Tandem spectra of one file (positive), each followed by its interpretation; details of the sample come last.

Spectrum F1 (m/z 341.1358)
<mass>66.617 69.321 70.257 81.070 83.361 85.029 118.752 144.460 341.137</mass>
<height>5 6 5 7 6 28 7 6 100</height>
<ion>"" "" "" "C6H9+" "" "C4H5O2+" "" "" "C18H22NaO5+ precursor"</ion>
Assignment: Likely formula C18H22O5 ([M+Na]+, ion C18H22NaO5+). This ion alone may not settle the call. Retention 314 s.

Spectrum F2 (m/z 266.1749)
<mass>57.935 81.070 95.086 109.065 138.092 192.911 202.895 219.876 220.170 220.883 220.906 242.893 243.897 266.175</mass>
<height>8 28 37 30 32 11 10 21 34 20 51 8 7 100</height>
<ion>"" "C6H9+" "C7H11+" "C7H9O+" "C8H12NO+" "" "" "" "C14H22NO+ loss of CH2O2" "" "" "" "" "C15H24NO3+ precursor"</ion>
Assignment: Ion formula C15H24NO3+; adduct and structure open. A better scan would help confirm this. Retention 316 s.

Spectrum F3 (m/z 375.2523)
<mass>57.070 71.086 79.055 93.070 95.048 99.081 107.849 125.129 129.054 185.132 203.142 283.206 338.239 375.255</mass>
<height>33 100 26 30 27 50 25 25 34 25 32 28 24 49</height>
<ion>"C4H9+" "C5H11+" "C6H7+" "C7H9+" "C6H7O+" "C6H11O+" "" "" "C6H9O3+" "C14H17+" "" "C20H27O+ loss of C3H8O3" "" "C23H35O4+ precursor"</ion>
Assignment: Best ion formula, uncertain: C23H35O4+. Retention 319 s.

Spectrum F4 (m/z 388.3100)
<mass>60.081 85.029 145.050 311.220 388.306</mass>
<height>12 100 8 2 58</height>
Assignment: Fragments with one fitting formula: 145.050 C6H9O4+, 85.029 C4H5O2+, 60.081 C3H10N+. Often a marker: 85.029 (the acylcarnitine marker); isomers are possible. Retention 320 s.

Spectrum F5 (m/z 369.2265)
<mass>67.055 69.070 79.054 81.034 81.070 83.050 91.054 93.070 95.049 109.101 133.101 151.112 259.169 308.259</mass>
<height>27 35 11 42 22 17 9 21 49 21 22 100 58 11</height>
<ion>"C5H7+" "C5H9+" "C6H7+" "C5H5O+" "C6H9+" "C5H7O+" "C7H7+" "C7H9+" "C6H7O+" "C8H13+" "C10H13+" "C10H15O+" "C17H23O2+" ""</ion>
Assignment: Likely formula C20H32O6 ([M+H]+, ion C20H33O6+). Retention 320 s.

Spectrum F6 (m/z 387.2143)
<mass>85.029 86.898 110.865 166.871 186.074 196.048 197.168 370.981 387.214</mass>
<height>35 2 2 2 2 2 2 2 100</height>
<ion>"C4H5O2+" "" "" "" "" "" "" "" "C21H32NaO5+ precursor"</ion>
Assignment: Likely formula C21H32O5 ([M+Na]+, ion C21H32NaO5+). Retention 322 s.

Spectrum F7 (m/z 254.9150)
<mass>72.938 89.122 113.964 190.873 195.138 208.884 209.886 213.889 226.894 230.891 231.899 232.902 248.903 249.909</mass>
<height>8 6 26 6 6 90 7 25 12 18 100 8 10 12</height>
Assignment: Likely inorganic or metal-containing ion. Retention 324 s.

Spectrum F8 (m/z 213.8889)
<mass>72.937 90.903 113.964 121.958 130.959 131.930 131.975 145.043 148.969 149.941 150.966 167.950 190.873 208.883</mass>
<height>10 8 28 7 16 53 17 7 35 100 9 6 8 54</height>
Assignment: Likely inorganic or metal-containing ion. Retention 329 s.

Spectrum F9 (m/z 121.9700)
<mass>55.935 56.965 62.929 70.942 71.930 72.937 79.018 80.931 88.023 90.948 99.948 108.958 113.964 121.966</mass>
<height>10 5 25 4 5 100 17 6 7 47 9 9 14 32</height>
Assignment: Likely inorganic or metal-containing ion. Retention 329 s.

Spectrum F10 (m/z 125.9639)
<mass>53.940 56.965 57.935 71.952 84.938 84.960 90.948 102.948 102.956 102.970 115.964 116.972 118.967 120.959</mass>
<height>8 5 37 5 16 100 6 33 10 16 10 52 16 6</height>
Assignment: Likely inorganic or metal-containing ion. Retention 332 s.

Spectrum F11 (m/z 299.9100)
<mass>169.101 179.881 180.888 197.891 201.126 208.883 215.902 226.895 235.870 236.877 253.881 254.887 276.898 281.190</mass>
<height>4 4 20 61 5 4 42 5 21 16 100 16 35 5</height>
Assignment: Likely inorganic or metal-containing ion. Retention 333 s.

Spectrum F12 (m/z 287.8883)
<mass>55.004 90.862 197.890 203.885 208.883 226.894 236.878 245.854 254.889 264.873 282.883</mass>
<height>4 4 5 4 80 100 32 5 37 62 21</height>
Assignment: Likely inorganic or metal-containing ion. Retention 340 s.

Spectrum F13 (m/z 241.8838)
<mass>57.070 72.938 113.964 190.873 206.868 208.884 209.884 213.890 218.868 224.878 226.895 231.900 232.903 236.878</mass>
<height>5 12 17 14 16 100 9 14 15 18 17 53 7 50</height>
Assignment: Likely inorganic or metal-containing ion. Retention 341 s.

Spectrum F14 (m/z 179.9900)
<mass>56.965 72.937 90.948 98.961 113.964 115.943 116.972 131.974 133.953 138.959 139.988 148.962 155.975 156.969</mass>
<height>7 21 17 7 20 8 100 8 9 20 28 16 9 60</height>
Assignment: Likely inorganic or metal-containing ion. Retention 345 s.

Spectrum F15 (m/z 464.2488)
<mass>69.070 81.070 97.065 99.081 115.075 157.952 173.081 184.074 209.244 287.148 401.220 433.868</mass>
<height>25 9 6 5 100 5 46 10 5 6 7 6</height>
<ion>"C5H9+" "C6H9+" "C6H9O+" "C6H11O+" "C6H11O2+" "" "C8H13O4+" "C9H12O4+•" "" "C14H23O6+" "" ""</ion>
Assignment: Best ion formula, uncertain: C21H38NO10+. Retention 350 s.

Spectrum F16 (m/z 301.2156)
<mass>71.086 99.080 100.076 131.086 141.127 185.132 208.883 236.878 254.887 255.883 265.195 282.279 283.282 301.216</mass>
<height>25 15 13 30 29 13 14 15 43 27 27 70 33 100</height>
<ion>"C5H11+" "C6H11O+" "" "C10H11+" "C9H17O+" "C14H17+" "" "" "" "" "C20H25+ loss of 2 H2O" "" "" "C20H29O2+ precursor"</ion>
Assignment: Best ion formula, uncertain: C20H29O2+. Retention 351 s.

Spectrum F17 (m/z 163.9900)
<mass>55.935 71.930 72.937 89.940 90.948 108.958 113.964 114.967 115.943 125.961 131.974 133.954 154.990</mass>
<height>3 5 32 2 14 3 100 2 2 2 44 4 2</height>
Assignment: Likely inorganic or metal-containing ion. Retention 353 s.

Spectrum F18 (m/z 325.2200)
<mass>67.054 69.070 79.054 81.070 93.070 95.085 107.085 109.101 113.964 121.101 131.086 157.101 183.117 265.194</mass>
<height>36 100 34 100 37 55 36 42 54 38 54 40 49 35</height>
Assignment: Fragments with one fitting formula: 121.101 C9H13+, 109.101 C8H13+, 107.085 C8H11+, 95.085 C7H11+, 93.070 C7H9+, 81.070 C6H9+, 79.054 C6H7+, 69.070 C5H9+, 67.054 C5H7+. Candidate ion formulas, none certain: C19H33O2S+, score 0.41. Retention 354 s.

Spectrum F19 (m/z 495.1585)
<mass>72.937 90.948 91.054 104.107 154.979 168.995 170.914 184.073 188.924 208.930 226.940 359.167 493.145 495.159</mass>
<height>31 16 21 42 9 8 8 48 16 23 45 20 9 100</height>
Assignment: Fragments with one fitting formula: 104.107 C5H14NO+, 91.054 C7H7+. Often a marker: 104.107 (choline), 91.054 (benzyl or tropylium); isomers are possible. Retention 356 s.

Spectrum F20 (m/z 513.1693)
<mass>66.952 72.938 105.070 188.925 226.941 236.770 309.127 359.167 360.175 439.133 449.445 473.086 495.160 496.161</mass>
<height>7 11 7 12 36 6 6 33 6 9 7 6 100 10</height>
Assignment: Precursor loses H2O to 495.160. Fragments with one fitting formula: 105.070 C8H9+. Retention 357 s.

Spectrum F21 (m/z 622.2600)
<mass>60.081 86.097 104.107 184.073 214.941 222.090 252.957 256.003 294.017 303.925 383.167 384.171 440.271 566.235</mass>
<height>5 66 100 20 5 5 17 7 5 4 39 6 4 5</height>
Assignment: Fragments with one fitting formula: 104.107 C5H14NO+, 86.097 C5H12N+. Often a marker: 104.107 (choline); isomers are possible. Retention 358 s.

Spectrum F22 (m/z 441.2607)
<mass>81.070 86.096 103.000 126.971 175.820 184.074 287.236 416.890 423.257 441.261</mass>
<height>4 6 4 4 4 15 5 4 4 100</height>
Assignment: Fragments with one fitting formula: 86.096 C5H12N+, 81.070 C6H9+. Retention 359 s.

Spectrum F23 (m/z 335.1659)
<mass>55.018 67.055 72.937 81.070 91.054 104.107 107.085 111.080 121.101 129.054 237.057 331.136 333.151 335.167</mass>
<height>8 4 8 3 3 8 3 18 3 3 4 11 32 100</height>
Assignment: Fragments with one fitting formula: 121.101 C9H13+, 111.080 C7H11O+, 107.085 C8H11+, 104.107 C5H14NO+, 91.054 C7H7+, 81.070 C6H9+, 67.055 C5H7+, 55.018 C3H3O+. Often a marker: 104.107 (choline); isomers are possible. Retention 362 s.

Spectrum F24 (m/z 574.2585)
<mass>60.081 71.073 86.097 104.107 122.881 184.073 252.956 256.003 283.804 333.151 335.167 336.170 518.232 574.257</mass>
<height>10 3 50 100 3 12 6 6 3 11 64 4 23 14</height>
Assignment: Fragments with one fitting formula: 104.107 C5H14NO+, 86.097 C5H12N+, 60.081 C3H10N+. Often a marker: 104.107 (choline); isomers are possible. Retention 362 s.

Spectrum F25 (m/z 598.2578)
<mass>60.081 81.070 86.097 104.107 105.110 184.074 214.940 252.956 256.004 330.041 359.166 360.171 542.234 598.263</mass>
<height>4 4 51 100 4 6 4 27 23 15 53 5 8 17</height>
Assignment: Fragments with one fitting formula: 104.107 C5H14NO+, 86.097 C5H12N+. Often a marker: 104.107 (choline); isomers are possible. Retention 363 s.

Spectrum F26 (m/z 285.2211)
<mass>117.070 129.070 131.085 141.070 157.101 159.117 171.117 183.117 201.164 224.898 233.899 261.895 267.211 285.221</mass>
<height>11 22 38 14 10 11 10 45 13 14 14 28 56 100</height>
<ion>"C9H9+" "C10H9+" "C10H11+" "C11H9+" "C12H13+" "C12H15+" "C13H15+" "C14H15+" "C15H21+ loss of C5H8O" "" "" "" "C20H27+ loss of H2O" "C20H29O+ precursor"</ion>
Assignment: Ion formula C20H29O+; adduct and structure open. A better scan would help confirm this. Retention 363 s.

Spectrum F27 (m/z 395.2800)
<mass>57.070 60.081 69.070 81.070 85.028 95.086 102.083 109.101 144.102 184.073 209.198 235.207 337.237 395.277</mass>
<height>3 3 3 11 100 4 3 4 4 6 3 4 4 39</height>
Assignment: Candidate ion formulas, none certain: C23H39O5+, score 0.68. Under C23H39O5+: main product ions: 235.207 C16H27O+, 95.086 C7H11+, 85.028 C4H5O2+, 81.070 C6H9+. Retention 365 s.

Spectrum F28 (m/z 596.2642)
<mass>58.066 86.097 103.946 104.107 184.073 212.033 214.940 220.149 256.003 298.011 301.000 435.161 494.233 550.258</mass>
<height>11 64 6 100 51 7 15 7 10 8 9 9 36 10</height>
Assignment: Fragments with one fitting formula: 104.107 C5H14NO+, 86.097 C5H12N+, 58.066 C3H8N+. Often a marker: 104.107 (choline); isomers are possible. Retention 368 s.

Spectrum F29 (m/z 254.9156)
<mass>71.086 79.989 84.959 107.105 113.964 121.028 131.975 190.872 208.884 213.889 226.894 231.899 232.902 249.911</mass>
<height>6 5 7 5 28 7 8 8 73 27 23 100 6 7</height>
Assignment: Likely inorganic or metal-containing ion. Retention 368 s.

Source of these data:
Source: Mus musculus
Mass spectrometer: Q Exactive
Method: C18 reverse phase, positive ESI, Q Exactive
Material: kidney
Extract: methanol-water (1:1)
Sex: female
Dataset: ABX 3D Mouse Plates 17-21
